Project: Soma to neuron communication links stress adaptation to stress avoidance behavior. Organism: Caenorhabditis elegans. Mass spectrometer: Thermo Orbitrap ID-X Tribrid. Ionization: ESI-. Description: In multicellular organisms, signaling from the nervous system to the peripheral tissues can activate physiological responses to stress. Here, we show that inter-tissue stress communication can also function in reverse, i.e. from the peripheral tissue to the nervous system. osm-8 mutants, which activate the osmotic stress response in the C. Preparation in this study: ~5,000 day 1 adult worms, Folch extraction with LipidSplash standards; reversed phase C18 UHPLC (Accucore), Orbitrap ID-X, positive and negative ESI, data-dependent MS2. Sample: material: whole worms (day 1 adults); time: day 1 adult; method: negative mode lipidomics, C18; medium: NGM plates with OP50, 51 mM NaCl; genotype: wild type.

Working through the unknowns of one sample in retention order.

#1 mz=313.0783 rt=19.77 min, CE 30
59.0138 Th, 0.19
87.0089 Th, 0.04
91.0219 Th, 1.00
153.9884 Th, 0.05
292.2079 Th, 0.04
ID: Ranked ion formulas (unconfirmed): C11H21O6S2- (score 0.75, explains 90%). The first would be C11H22O6S2 as [M-H]-. If C11H21O6S2-: main product ions: 91.0219 C3H7OS-, 87.0089 C3H3O3-, 59.0138 C2H3O2-. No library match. The spectrum may be mixed.

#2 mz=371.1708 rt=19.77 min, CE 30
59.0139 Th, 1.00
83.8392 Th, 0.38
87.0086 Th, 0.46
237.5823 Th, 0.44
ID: Ion formula C18H27O8-; adduct and structure open. Confidence 0.99. The spectrum may be mixed.
Assigned peaks: m/z 59.0139 C2H3O2-; m/z 87.0086 C3H3O3-

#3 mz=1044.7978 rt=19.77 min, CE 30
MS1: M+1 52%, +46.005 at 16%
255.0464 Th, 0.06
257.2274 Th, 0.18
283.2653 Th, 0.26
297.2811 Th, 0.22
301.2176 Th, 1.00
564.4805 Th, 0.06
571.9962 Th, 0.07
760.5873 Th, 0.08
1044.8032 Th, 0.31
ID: Likely formula C62H112NO9P ([M-H]-, ion C62H111NO9P-). Class: Glycerophospholipids. Confidence 0.75.
Assigned peaks: m/z 257.2274 C19H29-; m/z 301.2176 C20H29O2-; m/z 760.5873 C42H83NO8P-; m/z 1044.8032 C62H111NO9P- precursor
Candidates for C62H112NO9P [M-H]-, with the chance of each: CCC=CCC=CCC=CCC=CCC=CCCCC(=O)OCC(COP(=O)(O)OCCNC(=O)CCCCCCCCCCCCCCCCC)OC(=O)CCCCCCCCCCCCCCCCCC 13%; CCC=CCC=CCC=CCC=CCC=CCCCC(=O)OC(COC(=O)CCCCCCCCCCCCCCCCCC)COP(=O)(O)OCCNC(=O)CCCCCCCCCCCCCCCCC 12%; none of these 75%

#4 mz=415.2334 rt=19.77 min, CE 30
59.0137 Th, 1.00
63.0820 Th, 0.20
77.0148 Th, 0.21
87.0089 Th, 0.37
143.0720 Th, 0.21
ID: Best ion formula, uncertain: C21H35O8-. Confidence 0.59. The spectrum may be mixed.
Assigned peaks: m/z 59.0137 C2H3O2-; m/z 87.0089 C3H3O3-; m/z 143.0720 C7H11O3-

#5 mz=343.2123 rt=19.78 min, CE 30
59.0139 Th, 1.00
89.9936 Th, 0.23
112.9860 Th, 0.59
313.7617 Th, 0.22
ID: Best ion formula, uncertain: C18H31O6-. Much of the strong signal is not assigned to this ion. The spectrum may be mixed.

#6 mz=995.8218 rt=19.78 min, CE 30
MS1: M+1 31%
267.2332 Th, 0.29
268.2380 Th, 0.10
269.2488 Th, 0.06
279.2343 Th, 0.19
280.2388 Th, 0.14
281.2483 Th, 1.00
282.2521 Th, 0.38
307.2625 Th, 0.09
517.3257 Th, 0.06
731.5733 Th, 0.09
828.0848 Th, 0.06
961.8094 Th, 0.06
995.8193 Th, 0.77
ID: Tentatively CCCCCC=CCC=CCCCCCCCC(=O)OC(COCCCCCCCCCCCCCCCCCCCC)COP(=O)(O)OCCNC(=O)CCCCCCCCCCCCCCC or a related isomer (C59H114NO8P, [M-H]-). Class: Glycerophospholipids. The selected precursor is its M+1 isotope peak. Confidence 0.52.

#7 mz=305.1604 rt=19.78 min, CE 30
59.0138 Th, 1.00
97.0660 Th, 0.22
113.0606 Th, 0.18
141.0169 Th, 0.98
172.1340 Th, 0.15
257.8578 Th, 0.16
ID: Best ion formula, uncertain: C14H25O7-. This scan alone may not settle the call. Confidence 0.71. The spectrum may be mixed.
Assigned peaks: m/z 59.0138 C2H3O2-; m/z 97.0660 C6H9O-; m/z 113.0606 C6H9O2- loss of C8H16O5

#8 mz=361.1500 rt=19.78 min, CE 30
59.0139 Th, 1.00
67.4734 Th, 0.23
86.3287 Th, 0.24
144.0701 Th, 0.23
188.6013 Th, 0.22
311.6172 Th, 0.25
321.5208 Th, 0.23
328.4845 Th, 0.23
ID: Best ion formula, uncertain: C16H25O9-. This ion alone may not settle the call. Much of the strong signal is not assigned to this ion. The spectrum may be mixed.

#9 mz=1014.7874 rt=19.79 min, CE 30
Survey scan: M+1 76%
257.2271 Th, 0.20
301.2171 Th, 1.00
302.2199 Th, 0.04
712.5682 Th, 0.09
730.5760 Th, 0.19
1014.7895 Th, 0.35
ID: Likely formula C61H110NO8P ([M-H]-, ion C61H109NO8P-). Class: Glycerophospholipids. Confidence 0.97.
Assigned peaks: m/z 257.2271 C19H29-; m/z 301.2171 C20H29O2-; m/z 730.5760 C41H81NO7P-; m/z 1014.7895 C61H109NO8P- precursor
Candidates for C61H110NO8P [M-H]-, with the chance of each: CCC=CCC=CCC=CCC=CCC=CCCCC(=O)OC(COC=CCCCCCCCCCCCCCCCC)COP(=O)(O)OCCNC(=O)CCCCCCCCCCCCCCCCC 30%; none of these 70%

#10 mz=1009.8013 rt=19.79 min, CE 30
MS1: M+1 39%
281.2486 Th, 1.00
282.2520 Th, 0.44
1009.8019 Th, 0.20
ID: Best ion formula, uncertain: C59H111NO9P-. The selected precursor is its M+1 isotope peak. Confidence 0.69.

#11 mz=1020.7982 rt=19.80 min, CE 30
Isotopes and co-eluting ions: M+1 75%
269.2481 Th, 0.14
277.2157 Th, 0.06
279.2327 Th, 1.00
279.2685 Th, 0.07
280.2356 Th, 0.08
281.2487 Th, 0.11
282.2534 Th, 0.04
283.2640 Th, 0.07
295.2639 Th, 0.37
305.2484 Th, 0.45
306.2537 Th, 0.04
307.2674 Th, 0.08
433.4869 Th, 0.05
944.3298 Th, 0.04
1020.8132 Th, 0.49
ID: Tentatively CCC=CCC=CCC=CCCCCCCCCCC(=O)OC(COC(=O)CCCCCCCCCCCCCCCC)COP(=O)(O)OCCNC(=O)CCCCCCCCCCCCCCCCC or a related isomer (C60H112NO9P, [M-H]-). Confidence 0.50.
Assigned peaks: m/z 269.2481 C17H33O2-; m/z 279.2327 C18H31O2-; m/z 279.2685 C19H35O-; m/z 281.2487 C18H33O2-; m/z 283.2640 C18H35O2-; m/z 295.2639 C19H35O2-; m/z 305.2484 C20H33O2-
Candidates for C60H112NO9P [M-H]-, with the chance of each: CCC=CCC=CCC=CCCCCCCCCCC(=O)OC(COC(=O)CCCCCCCCCCCCCCCC)COP(=O)(O)OCCNC(=O)CCCCCCCCCCCCCCCCC 16%; CCCCCC=CCC=CCC=CCCCCCCC(=O)OCC(COP(=O)(O)OCCNC(=O)CCCCCCCCCCCCCCCCC)OC(=O)CCCCCCCCCCCCCCCC 9%; none of these 75%

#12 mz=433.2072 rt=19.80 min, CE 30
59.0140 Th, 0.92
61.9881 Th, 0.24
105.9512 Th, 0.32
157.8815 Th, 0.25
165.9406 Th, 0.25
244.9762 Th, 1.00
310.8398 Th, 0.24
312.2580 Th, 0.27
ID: Best ion formula, uncertain: C20H33O10-. This scan alone may not settle the call. Much of the strong signal is not assigned to this ion. The spectrum may be mixed.

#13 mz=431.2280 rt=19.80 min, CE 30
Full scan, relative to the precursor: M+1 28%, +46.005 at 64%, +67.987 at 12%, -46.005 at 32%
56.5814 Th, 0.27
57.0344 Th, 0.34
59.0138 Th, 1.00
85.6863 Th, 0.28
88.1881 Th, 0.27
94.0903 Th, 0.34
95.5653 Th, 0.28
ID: Best ion formula, uncertain: C21H35O9-. This scan alone may not settle the call. Much of the strong signal is not assigned to this ion.

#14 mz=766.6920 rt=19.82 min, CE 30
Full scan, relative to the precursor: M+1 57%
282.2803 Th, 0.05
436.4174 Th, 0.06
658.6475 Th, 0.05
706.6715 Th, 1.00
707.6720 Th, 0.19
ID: Tentatively the lipid Cer 45:1;O3 (C45H89NO4, [M+CH3COO]-). Confidence 0.60.
Assigned peaks: m/z 282.2803 C18H36NO-; m/z 706.6715 C45H88NO4- loss of C2H4O2

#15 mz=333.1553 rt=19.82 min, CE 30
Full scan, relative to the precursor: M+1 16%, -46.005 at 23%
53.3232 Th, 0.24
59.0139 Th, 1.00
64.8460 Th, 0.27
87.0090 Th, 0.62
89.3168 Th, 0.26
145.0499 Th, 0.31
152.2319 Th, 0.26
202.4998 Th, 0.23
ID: Best ion formula, uncertain: C15H25O8-. Confidence 0.53.
Assigned peaks: m/z 59.0139 C2H3O2-; m/z 87.0090 C3H3O3-; m/z 145.0499 C6H9O4- loss of C9H16O4

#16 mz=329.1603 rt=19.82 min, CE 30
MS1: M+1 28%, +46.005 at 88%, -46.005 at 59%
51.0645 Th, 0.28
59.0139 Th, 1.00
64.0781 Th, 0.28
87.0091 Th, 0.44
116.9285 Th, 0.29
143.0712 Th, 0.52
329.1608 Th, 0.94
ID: Ion formula C16H25O7-; adduct and structure open. This scan alone may not settle the call. Confidence 0.92.
Assigned peaks: m/z 59.0139 C2H3O2-; m/z 87.0091 C3H3O3-; m/z 143.0712 C7H11O3- loss of C9H14O4; m/z 329.1608 C16H25O7- precursor
